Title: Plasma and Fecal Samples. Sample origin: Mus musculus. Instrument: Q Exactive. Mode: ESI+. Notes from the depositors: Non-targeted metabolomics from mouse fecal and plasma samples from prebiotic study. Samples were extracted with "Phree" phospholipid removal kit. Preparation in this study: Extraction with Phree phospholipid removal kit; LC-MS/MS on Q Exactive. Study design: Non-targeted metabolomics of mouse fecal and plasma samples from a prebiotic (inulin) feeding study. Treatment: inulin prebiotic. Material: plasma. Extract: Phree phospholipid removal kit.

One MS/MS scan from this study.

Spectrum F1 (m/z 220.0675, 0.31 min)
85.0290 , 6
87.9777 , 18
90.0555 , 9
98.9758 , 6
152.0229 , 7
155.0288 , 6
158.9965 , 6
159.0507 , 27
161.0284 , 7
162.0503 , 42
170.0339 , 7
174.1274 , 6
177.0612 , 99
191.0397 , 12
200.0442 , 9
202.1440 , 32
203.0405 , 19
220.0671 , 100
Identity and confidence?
Losses from the precursor: NH3 to 203.0405, HNCO to 177.0612.
